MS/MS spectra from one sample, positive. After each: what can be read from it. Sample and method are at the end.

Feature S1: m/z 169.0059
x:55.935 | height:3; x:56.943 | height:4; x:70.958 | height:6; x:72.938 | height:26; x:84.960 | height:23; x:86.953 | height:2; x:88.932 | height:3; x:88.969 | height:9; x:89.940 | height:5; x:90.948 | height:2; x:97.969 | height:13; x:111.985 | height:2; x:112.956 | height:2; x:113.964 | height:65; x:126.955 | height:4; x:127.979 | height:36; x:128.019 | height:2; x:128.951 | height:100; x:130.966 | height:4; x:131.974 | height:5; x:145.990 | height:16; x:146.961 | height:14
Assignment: Likely inorganic or metal-containing ion. Estimated probability 0.80. Observed at 3.8 min.

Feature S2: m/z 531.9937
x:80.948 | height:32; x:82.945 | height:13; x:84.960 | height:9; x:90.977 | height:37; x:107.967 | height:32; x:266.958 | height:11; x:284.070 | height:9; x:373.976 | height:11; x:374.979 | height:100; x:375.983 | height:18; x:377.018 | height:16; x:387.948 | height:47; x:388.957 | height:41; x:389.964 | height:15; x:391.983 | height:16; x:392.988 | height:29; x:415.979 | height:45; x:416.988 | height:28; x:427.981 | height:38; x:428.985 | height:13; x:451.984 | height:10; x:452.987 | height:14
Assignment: Likely inorganic or metal-containing ion. Estimated probability 0.80. Observed at 3.6 min.

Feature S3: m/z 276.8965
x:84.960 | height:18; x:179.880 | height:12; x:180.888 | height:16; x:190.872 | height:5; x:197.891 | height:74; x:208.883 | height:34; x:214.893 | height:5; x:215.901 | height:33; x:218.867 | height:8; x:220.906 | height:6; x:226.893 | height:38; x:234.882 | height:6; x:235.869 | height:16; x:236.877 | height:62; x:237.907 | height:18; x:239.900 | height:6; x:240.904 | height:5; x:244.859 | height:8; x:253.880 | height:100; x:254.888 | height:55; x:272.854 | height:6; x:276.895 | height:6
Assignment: Likely inorganic or metal-containing ion. Estimated probability 0.65. Observed at 3.8 min.

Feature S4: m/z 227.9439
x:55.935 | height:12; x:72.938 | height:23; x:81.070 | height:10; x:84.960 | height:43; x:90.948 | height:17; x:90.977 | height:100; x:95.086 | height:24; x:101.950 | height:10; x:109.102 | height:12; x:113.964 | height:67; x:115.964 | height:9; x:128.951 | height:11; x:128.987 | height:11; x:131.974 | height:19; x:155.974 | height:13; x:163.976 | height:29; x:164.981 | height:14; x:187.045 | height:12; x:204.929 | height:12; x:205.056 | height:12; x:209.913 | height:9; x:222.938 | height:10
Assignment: Likely inorganic or metal-containing ion. Estimated probability 0.65. Observed at 3.7 min.

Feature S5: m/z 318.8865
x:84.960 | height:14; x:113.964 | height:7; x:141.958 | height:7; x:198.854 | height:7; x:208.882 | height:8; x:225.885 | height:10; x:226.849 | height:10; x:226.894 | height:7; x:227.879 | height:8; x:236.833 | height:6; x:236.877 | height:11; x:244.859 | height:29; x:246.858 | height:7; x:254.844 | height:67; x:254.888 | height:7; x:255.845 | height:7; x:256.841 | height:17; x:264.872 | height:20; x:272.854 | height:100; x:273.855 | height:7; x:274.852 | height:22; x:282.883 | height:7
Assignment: Likely inorganic or metal-containing ion. Estimated probability 0.80. Observed at 3.7 min.

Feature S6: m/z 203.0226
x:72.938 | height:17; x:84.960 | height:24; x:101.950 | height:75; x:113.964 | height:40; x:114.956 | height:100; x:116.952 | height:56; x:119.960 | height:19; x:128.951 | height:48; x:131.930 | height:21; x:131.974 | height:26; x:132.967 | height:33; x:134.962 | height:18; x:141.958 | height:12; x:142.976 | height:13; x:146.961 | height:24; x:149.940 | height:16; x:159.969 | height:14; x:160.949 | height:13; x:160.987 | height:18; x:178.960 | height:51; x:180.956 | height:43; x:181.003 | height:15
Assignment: Likely inorganic or metal-containing ion. Estimated probability 0.80. Observed at 3.8 min.

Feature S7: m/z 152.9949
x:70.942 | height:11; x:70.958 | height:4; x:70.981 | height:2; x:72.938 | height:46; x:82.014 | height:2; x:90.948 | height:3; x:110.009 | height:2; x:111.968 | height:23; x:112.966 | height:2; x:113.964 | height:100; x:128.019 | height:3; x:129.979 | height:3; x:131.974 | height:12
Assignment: Likely inorganic or metal-containing ion. Estimated probability 0.80. Observed at 3.8 min.

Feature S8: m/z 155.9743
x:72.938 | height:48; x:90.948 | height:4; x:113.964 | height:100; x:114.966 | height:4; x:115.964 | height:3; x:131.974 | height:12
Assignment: Likely inorganic or metal-containing ion. Estimated probability 0.80. Observed at 3.8 min.

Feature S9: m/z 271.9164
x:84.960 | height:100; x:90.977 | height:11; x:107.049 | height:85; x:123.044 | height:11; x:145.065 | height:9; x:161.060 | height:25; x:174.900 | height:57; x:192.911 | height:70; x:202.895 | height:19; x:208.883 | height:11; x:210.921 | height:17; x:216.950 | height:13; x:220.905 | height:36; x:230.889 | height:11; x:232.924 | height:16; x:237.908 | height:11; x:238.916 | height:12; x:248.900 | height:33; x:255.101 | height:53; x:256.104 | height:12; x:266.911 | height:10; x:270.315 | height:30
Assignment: Likely inorganic or metal-containing ion. Estimated probability 0.80. Observed at 3.6 min.

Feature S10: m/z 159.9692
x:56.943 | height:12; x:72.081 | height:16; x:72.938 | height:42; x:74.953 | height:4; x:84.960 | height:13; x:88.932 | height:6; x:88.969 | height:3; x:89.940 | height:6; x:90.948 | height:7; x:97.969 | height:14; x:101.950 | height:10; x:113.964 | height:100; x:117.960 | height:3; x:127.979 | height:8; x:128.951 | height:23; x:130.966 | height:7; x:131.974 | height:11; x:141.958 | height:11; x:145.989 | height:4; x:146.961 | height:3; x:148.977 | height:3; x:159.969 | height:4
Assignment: Likely inorganic or metal-containing ion. Estimated probability 0.80. Observed at 3.8 min.

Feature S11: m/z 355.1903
x:80.948 | height:12; x:81.070 | height:4; x:82.945 | height:5; x:84.960 | height:26; x:90.977 | height:49; x:93.070 | height:5 | label:C7H9+; x:107.086 | height:10 | label:C8H11+; x:107.967 | height:8; x:133.065 | height:5 | label:C9H9O+; x:157.065 | height:61 | label:C11H9O+; x:158.067 | height:9; x:159.080 | height:12 | label:C11H11O+; x:199.074 | height:6; x:201.091 | height:3; x:204.931 | height:3; x:220.906 | height:4; x:220.934 | height:6; x:248.899 | height:6; x:253.158 | height:100 | label:C18H21O+; x:254.161 | height:23; x:267.927 | height:3; x:271.170 | height:4 | label:C18H23O2+ (loss of C4H4O2)
Assignment: Ion formula probably C22H27O4+. This spectrum alone may not be enough to confirm it. Estimated probability 0.68. Observed at 3.6 min.

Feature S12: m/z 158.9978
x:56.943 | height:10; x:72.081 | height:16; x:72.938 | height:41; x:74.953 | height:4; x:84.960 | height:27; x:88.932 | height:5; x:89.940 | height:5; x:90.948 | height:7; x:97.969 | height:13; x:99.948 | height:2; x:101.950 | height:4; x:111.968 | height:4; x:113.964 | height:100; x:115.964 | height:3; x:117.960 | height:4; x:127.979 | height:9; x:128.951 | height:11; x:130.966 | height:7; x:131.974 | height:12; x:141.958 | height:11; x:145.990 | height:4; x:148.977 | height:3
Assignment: Likely inorganic or metal-containing ion. Estimated probability 0.80. Observed at 3.6 min.

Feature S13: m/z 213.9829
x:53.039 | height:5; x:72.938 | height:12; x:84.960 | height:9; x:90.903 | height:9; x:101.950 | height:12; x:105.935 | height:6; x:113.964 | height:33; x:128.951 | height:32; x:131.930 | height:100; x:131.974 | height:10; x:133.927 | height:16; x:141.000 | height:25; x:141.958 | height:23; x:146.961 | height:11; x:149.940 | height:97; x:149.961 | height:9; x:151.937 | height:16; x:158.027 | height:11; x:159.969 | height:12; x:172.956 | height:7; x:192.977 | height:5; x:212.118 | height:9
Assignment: Likely inorganic or metal-containing ion. Estimated probability 0.65. Observed at 3.7 min.

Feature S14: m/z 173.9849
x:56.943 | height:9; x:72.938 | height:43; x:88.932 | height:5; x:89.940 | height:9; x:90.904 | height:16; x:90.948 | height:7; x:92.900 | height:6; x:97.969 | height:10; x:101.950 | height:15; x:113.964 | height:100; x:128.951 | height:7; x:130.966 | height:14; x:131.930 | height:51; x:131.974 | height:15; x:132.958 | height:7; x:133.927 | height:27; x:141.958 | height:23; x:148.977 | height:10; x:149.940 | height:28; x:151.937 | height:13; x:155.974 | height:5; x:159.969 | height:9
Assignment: Likely inorganic or metal-containing ion. Estimated probability 0.80. Observed at 3.6 min.

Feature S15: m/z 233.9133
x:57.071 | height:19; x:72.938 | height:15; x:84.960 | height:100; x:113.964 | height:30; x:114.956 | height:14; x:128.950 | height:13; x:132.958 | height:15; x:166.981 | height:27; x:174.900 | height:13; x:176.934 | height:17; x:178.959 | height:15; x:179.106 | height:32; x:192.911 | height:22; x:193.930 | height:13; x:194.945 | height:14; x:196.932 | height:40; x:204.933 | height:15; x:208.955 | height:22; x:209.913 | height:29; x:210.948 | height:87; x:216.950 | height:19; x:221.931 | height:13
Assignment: Likely inorganic or metal-containing ion. Estimated probability 0.80. Observed at 3.8 min.

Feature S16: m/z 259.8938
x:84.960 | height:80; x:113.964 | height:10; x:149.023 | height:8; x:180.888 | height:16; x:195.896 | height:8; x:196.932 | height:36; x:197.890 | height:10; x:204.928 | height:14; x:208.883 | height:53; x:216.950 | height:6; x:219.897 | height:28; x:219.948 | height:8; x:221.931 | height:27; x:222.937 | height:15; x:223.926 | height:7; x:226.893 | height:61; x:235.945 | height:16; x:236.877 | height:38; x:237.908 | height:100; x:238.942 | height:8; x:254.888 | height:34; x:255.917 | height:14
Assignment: Likely inorganic or metal-containing ion. Estimated probability 0.80. Observed at 3.8 min.

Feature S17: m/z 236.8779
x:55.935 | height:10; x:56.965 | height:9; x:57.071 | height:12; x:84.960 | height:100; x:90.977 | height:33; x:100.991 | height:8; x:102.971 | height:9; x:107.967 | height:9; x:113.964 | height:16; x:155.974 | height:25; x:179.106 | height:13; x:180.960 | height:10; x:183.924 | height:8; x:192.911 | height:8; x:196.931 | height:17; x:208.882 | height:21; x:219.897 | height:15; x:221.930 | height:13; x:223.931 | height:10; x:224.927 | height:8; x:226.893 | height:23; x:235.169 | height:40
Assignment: Likely inorganic or metal-containing ion. Estimated probability 0.80. Observed at 3.7 min.

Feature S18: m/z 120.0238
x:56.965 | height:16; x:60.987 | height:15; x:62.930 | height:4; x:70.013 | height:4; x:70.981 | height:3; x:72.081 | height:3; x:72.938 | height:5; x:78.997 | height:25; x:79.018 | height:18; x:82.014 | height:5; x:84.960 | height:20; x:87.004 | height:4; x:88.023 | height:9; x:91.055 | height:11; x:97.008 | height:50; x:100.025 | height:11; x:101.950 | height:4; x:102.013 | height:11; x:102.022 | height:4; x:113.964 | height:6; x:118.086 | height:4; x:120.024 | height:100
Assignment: Neutral losses: H2O to 102.013. Observed at 3.8 min.

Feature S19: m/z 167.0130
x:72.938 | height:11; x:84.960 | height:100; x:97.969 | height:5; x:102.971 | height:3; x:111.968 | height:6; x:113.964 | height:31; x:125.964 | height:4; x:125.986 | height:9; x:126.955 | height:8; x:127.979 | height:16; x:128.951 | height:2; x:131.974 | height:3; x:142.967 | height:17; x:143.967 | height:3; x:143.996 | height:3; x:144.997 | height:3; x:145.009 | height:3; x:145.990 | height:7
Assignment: Likely inorganic or metal-containing ion. Estimated probability 0.80. Observed at 3.6 min.

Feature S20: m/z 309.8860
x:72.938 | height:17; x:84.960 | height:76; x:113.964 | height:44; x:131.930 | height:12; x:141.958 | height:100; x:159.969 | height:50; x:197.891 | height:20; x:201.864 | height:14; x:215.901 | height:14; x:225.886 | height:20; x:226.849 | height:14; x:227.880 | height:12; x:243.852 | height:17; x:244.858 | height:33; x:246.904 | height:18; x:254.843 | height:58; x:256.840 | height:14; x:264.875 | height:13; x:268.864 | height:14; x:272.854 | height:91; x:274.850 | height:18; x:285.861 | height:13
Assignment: Likely inorganic or metal-containing ion. Estimated probability 0.65. Observed at 3.7 min.

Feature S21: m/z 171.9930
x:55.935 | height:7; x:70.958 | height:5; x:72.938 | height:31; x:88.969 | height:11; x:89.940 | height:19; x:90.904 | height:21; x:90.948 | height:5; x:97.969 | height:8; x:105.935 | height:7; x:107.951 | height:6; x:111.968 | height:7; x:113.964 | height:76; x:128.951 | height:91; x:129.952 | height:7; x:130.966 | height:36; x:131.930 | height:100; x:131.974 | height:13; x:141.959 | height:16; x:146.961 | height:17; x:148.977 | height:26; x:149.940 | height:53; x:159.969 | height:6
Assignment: Likely inorganic or metal-containing ion. Estimated probability 0.65. Observed at 3.8 min.

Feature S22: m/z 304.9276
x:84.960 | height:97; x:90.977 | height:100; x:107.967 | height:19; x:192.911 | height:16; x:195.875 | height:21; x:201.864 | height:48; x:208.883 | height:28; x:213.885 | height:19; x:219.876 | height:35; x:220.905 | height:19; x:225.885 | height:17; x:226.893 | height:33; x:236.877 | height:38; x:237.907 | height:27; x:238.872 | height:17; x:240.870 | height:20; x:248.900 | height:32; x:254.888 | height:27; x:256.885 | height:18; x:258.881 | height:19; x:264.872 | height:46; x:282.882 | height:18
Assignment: Likely inorganic or metal-containing ion. Estimated probability 0.80. Observed at 3.7 min.

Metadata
Sample origin: Nelumbo nucifera
Acquired on: Q Exactive
Study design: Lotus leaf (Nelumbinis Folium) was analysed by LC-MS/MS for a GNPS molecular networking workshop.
Method: Q Exactive
Material: leaf
Data set: Workshop molecular network
